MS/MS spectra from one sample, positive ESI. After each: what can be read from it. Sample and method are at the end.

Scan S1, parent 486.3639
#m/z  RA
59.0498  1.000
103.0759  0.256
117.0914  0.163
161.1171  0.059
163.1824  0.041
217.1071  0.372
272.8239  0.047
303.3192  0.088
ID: C23H52NO9+; most likely C23H48O9 as [M+NH4]+. No structure assigned. Class: Organooxygen compounds. This scan alone may not settle the call. Confidence 0.90. It comes off at 6.3 min.
Assigned peaks: 59.0498 = C3H7O+; 103.0759 = C5H11O2+; 117.0914 = C6H13O2+; 161.1171 = C8H17O3+; 217.1071 = C10H17O5+
Ranked candidates for C23H48O9 [M+NH4]+: CC(O)COC(C)COC(C)COC(C)COC(C)COC(C)COC(C)COCCO (in silico): 0.08; CC(CO)OCC(C)OCC(C)OCC(C)OCC(C)OCC(C)OCC(C)OCCO (in silico): 0.03; none of these: 0.89

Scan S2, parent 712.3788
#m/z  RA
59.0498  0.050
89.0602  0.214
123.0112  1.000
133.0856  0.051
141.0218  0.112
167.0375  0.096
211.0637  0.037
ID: Low-mass fragments fit 89.0602 C4H9O2+, 59.0498 C3H7O+. Commonly read as 89.0602 (polyethylene glycol unit), though other structures fit. No formula scored well. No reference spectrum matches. It comes off at 5.7 min.

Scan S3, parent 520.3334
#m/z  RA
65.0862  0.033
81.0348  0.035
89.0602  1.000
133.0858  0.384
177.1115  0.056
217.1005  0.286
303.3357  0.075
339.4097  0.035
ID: [M+NH4]+ of C22H46O12, probably undecaethylene glycol, OCCOCCOCCOCCOCCOCCOCCOCCOCCOCCOCCO. Class: Organooxygen compounds. Confidence 0.86. It comes off at 3.8 min.
Assigned peaks: 89.0602 = C4H9O2+ (piece *CCOCCO); 133.0858 = C6H13O3+ (piece *CCOCCOCCO); 177.1115 = C8H17O4+ (piece *CCOCCOCCOCCO); 217.1005 = C17H13+
Ranked candidates for C22H46O12 [M+NH4]+: undecaethylene glycol, OCCOCCOCCOCCOCCOCCOCCOCCOCCOCCOCCO: 0.86; none of these: 0.14

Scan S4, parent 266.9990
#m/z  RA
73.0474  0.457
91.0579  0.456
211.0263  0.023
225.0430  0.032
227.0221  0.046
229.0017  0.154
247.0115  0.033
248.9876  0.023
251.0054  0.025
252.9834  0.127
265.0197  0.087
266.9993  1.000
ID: Likely metal adduct ion. Confidence 0.59. It comes off at 15.2 min.

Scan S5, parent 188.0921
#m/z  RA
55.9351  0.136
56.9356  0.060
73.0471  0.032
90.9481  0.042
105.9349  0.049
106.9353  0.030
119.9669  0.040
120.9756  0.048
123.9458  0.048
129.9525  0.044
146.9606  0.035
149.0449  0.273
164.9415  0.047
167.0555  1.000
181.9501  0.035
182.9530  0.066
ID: Likely siloxane background ion. Confidence 0.95. It comes off at 14.0 min.

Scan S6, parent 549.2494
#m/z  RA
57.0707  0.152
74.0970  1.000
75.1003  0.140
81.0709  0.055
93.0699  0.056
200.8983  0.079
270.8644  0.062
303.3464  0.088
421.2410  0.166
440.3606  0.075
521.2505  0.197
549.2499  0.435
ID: Low-mass fragments fit 93.0699 C7H9+, 74.0970 C4H12N+. Formula candidates: C33H33N4O4+, score 0.09. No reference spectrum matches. It comes off at 10.9 min.

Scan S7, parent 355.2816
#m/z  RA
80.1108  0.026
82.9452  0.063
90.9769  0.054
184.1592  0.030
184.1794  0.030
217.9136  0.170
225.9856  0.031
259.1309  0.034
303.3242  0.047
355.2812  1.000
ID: Ion formula C19H40NaO4+; adduct and structure open. This ion alone may not settle the call. It comes off at 10.5 min.

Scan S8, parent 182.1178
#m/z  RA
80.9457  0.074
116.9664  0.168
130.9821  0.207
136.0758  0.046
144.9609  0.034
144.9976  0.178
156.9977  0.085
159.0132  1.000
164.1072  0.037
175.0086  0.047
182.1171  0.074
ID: Tentative composition C10H16NO2+. This ion alone may not settle the call. Much of the strong signal is not assigned to this ion. It comes off at 0.7 min.

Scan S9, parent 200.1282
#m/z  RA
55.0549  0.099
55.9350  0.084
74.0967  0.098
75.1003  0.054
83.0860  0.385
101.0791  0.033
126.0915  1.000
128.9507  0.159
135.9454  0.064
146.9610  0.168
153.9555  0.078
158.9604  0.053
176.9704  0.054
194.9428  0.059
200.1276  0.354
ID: C10H18NO3+; most likely C10H17NO3 as [M+H]+. No structure assigned. Confidence 0.85. It comes off at 4.6 min.
Assigned peaks: 55.0549 = C4H7+; 74.0967 = C4H12N+; 83.0860 = C6H11+; 126.0915 = C7H12NO+ loss of C3H6O2; 200.1276 = C10H18NO3+ precursor

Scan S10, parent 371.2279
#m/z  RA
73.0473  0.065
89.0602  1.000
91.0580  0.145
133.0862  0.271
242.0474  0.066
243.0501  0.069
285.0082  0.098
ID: Tentatively Octaethylene glycol, OCCOCCOCCOCCOCCOCCOCCOCCO (C16H34O9, [M+H]+). This ion alone may not settle the call. Confidence 0.51. It comes off at 2.8 min.
Assigned peaks: 89.0602 = C4H9O2+; 133.0862 = C6H13O3+

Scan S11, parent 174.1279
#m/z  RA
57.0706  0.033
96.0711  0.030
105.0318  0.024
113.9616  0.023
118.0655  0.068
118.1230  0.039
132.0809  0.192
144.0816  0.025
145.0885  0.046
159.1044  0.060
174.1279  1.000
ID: [M+H]+ of C12H15N; probably 2,2,4-Trimethyl-1,2-dihydroquinoline, CC1=CC(C)(C)Nc2ccccc21 or a near isomer. Confidence 0.74. It comes off at 1.5 min.
Assigned peaks: 57.0706 = C4H9+; 118.0655 = C8H8N+ loss of C4H8; 132.0809 = C9H10N+ loss of C3H6; 144.0816 = C10H10N+ loss of C2H6; 145.0885 = C10H11N+•; 159.1044 = C11H13N+•; 174.1279 = C12H16N+ precursor
Ranked candidates for C12H15N [M+H]+: 2,2,4-Trimethyl-1,2-dihydroquinoline, CC1=CC(C)(C)Nc2ccccc21: 0.45; none of these: 0.55

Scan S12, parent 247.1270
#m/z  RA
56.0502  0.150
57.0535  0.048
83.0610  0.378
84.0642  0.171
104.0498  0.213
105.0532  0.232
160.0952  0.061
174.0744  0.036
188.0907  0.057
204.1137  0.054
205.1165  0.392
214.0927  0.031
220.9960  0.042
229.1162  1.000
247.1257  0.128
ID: Ion formula C13H16N3O2+; adduct and structure open. The selected precursor is its M+1 isotope peak. It comes off at 2.6 min.

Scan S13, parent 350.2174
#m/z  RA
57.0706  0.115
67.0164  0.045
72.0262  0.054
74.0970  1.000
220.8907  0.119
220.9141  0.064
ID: Low-mass fragments fit 74.0970 C4H12N+. Formula candidates: C16H32NO7+, score 0.32. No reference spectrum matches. It comes off at 6.0 min.

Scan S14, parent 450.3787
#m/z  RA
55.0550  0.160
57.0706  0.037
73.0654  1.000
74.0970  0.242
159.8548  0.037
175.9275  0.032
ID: Tentative composition C24H52NO6+. This scan alone may not settle the call. Confidence 0.81. It comes off at 10.4 min.
Assigned peaks: 55.0550 = C4H7+; 73.0654 = C4H9O+

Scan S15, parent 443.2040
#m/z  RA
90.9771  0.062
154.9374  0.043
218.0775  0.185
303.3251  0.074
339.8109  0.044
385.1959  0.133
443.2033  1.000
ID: Tentative composition C23H32NaO7+. This ion alone may not settle the call. It comes off at 9.4 min.

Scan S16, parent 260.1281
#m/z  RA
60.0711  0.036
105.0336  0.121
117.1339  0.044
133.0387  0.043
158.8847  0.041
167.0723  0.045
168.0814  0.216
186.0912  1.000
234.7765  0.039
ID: C15H18NO3+; most likely C15H17NO3 as [M+H]+. No structure assigned. Confidence 0.73. It comes off at 8.2 min.
Assigned peaks: 105.0336 = C7H5O+; 168.0814 = C12H10N+ loss of C3H8O3; 186.0912 = C12H12NO+ loss of C3H6O2

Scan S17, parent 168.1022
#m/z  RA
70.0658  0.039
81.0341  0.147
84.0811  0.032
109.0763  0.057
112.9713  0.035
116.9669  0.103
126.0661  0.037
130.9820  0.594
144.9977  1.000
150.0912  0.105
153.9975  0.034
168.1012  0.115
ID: C9H14NO2+; most likely C9H13NO2 as [M+H]+. No structure assigned. Much of the strong signal is not assigned to this ion. It comes off at 0.7 min.

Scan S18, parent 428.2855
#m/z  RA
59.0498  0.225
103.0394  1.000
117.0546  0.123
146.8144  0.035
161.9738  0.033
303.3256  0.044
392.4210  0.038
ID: Tentatively COCCOCCOCCOCCOCCOCCOCC(=O)OC(C)(C)C (C19H38O9, [M+NH4]+). Class: Carboxylic acids and derivatives. Confidence 0.63. It comes off at 5.4 min.
Assigned peaks: 59.0498 = C3H7O+; 103.0394 = C4H7O3+; 117.0546 = C5H9O3+
Ranked candidates for C19H38O9 [M+NH4]+: COCCOCCOCCOCCOCCOCCOCC(=O)OC(C)(C)C: 0.63; none of these: 0.37

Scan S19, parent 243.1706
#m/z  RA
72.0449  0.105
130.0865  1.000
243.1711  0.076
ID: Tentative composition C12H23N2O3+. This scan alone may not settle the call. Confidence 0.76. It comes off at 0.7 min.
Assigned peaks: 72.0449 = C3H6NO+; 130.0865 = C6H12NO2+; 243.1711 = C12H23N2O3+ precursor

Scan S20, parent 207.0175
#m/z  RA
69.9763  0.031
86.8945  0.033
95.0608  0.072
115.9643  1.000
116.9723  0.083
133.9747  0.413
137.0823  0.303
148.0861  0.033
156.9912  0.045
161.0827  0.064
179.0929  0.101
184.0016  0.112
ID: Low-mass fragments fit 95.0608 C5H7N2+. No formula scored well. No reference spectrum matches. It comes off at 14.0 min.

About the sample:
Source given for the study: environmental samples
Instrument: Q Exactive HF
Preparation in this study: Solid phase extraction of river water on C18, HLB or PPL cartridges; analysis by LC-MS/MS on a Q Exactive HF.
Sample metadata: material: river water dissolved organic matter; extract: C18 solid phase extraction
Title: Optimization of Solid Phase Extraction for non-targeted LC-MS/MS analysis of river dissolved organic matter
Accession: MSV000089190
